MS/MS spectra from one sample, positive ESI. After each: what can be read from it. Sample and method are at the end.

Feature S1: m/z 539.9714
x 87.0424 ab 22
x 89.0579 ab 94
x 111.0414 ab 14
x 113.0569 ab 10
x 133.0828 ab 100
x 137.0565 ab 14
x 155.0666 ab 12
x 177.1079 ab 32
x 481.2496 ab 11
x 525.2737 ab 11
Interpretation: By mass alone: 89.0579 C4H9O2+, 87.0424 C4H7O2+. tR 4.7 min.

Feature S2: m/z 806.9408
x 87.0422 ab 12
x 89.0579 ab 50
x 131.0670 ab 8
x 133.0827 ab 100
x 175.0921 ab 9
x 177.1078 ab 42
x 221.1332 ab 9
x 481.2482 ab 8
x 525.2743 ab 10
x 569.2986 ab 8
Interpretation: By mass alone: 89.0579 C4H9O2+, 87.0422 C4H7O2+. tR 4.8 min.

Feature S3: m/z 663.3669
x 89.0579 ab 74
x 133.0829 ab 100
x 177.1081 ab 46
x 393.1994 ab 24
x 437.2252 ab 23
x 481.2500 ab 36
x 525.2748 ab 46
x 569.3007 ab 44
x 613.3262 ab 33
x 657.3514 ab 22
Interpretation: By mass alone: 89.0579 C4H9O2+. tR 4.9 min.

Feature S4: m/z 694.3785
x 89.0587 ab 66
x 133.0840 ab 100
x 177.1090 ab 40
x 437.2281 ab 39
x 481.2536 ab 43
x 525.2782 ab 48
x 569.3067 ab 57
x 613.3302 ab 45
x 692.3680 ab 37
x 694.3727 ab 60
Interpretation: By mass alone: 89.0587 C4H9O2+. tR 5.0 min.

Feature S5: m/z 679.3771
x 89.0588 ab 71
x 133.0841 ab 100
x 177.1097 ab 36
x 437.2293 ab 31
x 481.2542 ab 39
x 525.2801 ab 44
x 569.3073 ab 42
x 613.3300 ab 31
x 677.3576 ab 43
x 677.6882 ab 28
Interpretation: By mass alone: 89.0588 C4H9O2+. tR 5.0 min.

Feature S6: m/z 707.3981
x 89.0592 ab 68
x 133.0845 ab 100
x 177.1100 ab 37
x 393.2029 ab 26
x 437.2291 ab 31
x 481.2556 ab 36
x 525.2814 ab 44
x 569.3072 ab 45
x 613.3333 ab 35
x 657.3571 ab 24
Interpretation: By mass alone: 89.0592 C4H9O2+. tR 5.0 min.

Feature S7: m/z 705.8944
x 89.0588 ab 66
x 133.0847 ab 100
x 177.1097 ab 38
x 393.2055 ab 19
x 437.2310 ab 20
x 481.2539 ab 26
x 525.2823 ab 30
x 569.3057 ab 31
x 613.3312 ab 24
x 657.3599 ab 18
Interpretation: By mass alone: 89.0588 C4H9O2+. tR 5.0 min.

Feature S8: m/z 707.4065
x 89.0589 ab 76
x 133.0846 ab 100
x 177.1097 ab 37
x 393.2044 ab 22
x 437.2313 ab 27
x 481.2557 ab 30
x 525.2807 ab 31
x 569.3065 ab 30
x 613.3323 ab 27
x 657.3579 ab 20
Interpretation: By mass alone: 89.0589 C4H9O2+. tR 5.0 min.

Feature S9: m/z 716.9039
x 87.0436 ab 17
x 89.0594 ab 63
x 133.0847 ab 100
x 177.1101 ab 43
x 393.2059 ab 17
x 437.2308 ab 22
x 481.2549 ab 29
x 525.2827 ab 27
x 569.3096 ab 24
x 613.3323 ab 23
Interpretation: By mass alone: 89.0594 C4H9O2+, 87.0436 C4H7O2+. tR 5.1 min.

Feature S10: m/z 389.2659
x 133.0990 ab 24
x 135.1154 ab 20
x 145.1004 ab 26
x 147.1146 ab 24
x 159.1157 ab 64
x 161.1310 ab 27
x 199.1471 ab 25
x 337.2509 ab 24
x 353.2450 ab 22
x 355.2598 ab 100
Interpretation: The ion is C24H37O4+. (p = 1.00). tR 5.5 min.
Assigned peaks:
  353.2450 C24H33O2+
  199.1471 C15H19+
  161.1310 C12H17+
  159.1157 C12H15+
  145.1004 C11H13+
  135.1154 C10H15+

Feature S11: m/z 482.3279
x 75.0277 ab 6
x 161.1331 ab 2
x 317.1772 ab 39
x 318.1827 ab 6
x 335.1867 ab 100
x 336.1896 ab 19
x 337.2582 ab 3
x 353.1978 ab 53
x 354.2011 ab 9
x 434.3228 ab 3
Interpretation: Tentative composition C27H48NO4S+. Much of the strong signal is not assigned to this ion. tR 5.7 min.

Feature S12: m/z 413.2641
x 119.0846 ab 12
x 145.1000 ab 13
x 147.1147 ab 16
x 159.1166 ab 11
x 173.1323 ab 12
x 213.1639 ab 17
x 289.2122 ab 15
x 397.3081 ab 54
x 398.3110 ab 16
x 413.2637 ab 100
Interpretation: The ion is C24H38NaO4+. (p = 0.97). tR 5.9 min.
Assigned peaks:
  413.2637 C24H38NaO4+ precursor
  289.2122 C17H30NaO2+
  159.1166 C12H15+

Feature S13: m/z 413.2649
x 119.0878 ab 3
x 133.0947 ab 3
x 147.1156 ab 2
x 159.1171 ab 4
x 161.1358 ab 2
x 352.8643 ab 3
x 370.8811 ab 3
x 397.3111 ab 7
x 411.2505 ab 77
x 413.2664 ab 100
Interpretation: Tentative composition C24H38NaO4+. This scan alone may not settle the call. tR 6.3 min.

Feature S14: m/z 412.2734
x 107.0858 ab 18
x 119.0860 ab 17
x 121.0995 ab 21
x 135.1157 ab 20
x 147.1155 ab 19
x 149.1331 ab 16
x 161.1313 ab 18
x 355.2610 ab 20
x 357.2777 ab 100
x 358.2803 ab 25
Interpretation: By mass alone: 149.1331 C11H17+. tR 6.6 min.

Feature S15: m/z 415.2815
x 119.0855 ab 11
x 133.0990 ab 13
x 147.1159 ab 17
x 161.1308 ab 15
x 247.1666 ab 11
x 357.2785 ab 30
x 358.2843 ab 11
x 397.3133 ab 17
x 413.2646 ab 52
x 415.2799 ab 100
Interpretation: The ion is C24H40NaO4+. (p = 1.00). tR 6.6 min.
Assigned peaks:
  415.2799 C24H40NaO4+ precursor
  119.0855 C9H11+

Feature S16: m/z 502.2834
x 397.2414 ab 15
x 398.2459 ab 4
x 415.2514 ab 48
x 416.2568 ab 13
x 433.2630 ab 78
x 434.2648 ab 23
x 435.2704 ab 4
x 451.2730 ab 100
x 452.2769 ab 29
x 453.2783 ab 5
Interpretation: Formula candidates: C25H44NO7S+ 0.36. tR 7.4 min.

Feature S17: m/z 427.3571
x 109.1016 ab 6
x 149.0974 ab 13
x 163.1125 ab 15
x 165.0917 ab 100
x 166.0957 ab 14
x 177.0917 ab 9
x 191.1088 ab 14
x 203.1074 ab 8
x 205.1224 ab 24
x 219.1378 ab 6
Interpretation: C29H47O2+; most likely C29H46O2 as [M+H]+. No structure assigned. Likely class: Prenol lipids. (p = 0.71). tR 8.6 min.
Possible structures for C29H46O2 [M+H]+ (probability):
  CC(C)=CCCC(C)=CCCC(C)CCCC1(C)CCc2c(C)c(O)c(C)c(C)c2O1 0.30
  CC(C)=CCCC(C)=CCCC(C)=CCCC(C)CCc1c(C)c(O)c(C)c(C)c1O 0.08
  something else 0.62
Assigned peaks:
  219.1378 C14H19O2+
  205.1224 C13H17O2+
  203.1074 C13H15O2+
  191.1088 C12H15O2+
  177.0917 C11H13O2+
  165.0917 C10H13O2+
  163.1125 C11H15O+
  149.0974 C10H13O+
  109.1016 C8H13+

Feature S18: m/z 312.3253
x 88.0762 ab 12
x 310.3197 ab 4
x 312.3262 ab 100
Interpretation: The ion is C20H42NO+. (p = 1.00). tR 9.2 min.
Assigned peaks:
  88.0762 C4H10NO+

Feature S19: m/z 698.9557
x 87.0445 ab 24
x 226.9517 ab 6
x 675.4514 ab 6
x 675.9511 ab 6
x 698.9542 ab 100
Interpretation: Reads as siloxane background ion. This scan alone may not settle the call. (p = 0.93). tR 9.8 min.

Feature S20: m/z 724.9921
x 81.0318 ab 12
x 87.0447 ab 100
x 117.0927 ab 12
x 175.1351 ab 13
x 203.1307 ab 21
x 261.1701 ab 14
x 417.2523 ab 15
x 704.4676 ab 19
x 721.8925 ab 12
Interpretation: By mass alone: 117.0927 C6H13O2+, 87.0447 C4H7O2+. tR 9.9 min.

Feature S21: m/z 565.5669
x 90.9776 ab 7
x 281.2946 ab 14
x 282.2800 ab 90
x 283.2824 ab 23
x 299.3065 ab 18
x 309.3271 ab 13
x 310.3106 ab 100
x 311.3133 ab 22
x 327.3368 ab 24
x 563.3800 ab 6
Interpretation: [M+H]+ of C36H72N2O2; probably N-[2-(hexadecanoylamino)ethyl]octadecanamide, CCCCCCCCCCCCCCCCCC(=O)NCCNC(=O)CCCCCCCCCCCCCCC or a near isomer. (p = 0.73). tR 10.6 min.
Possible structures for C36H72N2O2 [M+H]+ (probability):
  N-[2-(hexadecanoylamino)ethyl]octadecanamide, CCCCCCCCCCCCCCCCCC(=O)NCCNC(=O)CCCCCCCCCCCCCCC 0.73
  something else 0.27
Assigned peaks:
  327.3368 C20H43N2O+
  310.3106 C20H40NO+
  309.3271 C20H41N2+
  299.3065 C18H39N2O+
  282.2800 C18H36NO+
  281.2946 C18H37N2+

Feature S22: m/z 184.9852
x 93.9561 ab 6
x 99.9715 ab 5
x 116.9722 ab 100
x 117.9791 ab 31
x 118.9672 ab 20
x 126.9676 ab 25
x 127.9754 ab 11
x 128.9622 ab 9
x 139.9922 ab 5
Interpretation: Reads as inorganic or metal-containing ion. (p = 0.80). tR 10.6 min.

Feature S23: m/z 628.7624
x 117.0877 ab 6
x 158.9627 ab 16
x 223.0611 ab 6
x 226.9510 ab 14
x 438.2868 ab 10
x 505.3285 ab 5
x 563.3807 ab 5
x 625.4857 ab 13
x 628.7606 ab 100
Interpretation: Reads as inorganic or metal-containing ion. This scan alone may not settle the call. (p = 0.78). tR 11.1 min.

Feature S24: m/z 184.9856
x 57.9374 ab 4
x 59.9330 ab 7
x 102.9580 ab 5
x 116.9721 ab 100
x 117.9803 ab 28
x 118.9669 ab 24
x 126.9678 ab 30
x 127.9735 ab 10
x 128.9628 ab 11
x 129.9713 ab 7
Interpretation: Reads as inorganic or metal-containing ion. (p = 0.80). tR 11.2 min.

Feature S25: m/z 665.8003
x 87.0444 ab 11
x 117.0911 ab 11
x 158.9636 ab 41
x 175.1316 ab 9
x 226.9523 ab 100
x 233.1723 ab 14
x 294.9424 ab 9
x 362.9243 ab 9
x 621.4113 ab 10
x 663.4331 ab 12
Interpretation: Reads as inorganic or metal-containing ion. This scan alone may not settle the call. (p = 0.68). tR 11.7 min.

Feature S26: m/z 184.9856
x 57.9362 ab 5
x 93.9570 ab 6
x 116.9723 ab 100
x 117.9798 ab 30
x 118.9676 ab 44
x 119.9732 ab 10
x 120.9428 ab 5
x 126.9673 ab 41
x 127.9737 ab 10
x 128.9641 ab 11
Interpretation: Reads as inorganic or metal-containing ion. (p = 0.80). tR 11.7 min.

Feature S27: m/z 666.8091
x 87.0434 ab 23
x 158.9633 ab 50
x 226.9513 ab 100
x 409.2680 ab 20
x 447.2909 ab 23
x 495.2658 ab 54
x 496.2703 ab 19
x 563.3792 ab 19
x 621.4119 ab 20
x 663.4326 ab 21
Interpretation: Reads as inorganic or metal-containing ion. This scan alone may not settle the call. (p = 0.72). tR 11.7 min.

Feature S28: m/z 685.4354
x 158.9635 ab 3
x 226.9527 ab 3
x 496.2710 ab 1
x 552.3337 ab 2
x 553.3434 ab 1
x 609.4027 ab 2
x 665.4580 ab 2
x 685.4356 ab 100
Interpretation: Tentative composition C42H63NaO4P+. Another ion of the same compound would help confirm this. tR 11.8 min.

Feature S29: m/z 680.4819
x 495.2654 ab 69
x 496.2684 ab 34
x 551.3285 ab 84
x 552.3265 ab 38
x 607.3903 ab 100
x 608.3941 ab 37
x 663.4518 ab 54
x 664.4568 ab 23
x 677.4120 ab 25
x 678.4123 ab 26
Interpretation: Tentative composition C42H67NO4P+. (p = 0.86). tR 11.8 min.
Assigned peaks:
  663.4518 C42H64O4P+
  607.3903 C38H56O4P+
  552.3265 C33H47NO4P+
  551.3285 C34H48O4P+
  495.2654 C30H40O4P+

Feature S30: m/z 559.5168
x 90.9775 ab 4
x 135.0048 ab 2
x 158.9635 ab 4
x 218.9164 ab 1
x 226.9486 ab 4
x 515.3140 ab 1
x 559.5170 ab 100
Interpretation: The ion is C34H68N2NaO2+. Another ion of the same compound would help confirm this. tR 11.8 min.

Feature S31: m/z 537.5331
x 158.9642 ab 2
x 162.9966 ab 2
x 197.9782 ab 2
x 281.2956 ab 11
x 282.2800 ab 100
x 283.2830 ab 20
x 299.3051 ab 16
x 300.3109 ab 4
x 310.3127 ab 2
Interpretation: [M+H]+ of C34H68N2O2; a weak lead is N-[2-(hexadecanoylamino)ethyl]hexadecanamide, CCCCCCCCCCCCCCCC(=O)NCCNC(=O)CCCCCCCCCCCCCCC or something close to it. (p = 0.68). tR 11.9 min.
Possible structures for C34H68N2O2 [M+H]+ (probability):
  N-[2-(hexadecanoylamino)ethyl]hexadecanamide, CCCCCCCCCCCCCCCC(=O)NCCNC(=O)CCCCCCCCCCCCCCC 0.68
  something else 0.32
Assigned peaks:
  299.3051 C18H39N2O+
  282.2800 C18H36NO+
  281.2956 C18H37N2+

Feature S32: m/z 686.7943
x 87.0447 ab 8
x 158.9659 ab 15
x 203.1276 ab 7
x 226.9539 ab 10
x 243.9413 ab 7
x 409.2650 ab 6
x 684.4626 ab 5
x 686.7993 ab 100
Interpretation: Reads as inorganic or metal-containing ion. (p = 0.80). tR 11.9 min.

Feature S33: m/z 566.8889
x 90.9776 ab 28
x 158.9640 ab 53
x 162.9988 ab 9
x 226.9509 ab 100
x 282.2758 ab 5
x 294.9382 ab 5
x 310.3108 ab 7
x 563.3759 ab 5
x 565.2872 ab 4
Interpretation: Reads as inorganic or metal-containing ion. (p = 0.80). tR 11.9 min.

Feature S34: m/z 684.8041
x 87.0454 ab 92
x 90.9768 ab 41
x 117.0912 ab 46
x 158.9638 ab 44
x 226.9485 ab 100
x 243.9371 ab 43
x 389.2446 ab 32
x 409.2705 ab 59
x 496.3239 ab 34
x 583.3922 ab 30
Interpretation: Reads as inorganic or metal-containing ion. This scan alone may not settle the call. (p = 0.78). tR 12.0 min.

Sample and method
Source: Mus musculus
Instrument: maXis
Preparation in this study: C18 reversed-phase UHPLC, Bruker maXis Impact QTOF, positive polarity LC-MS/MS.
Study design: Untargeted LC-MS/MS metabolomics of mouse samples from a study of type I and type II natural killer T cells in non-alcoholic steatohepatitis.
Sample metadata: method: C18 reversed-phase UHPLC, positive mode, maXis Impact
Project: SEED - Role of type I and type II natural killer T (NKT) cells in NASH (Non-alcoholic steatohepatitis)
Keywords: metabolomics, Non-alcoholic steatohepatitis
Accession: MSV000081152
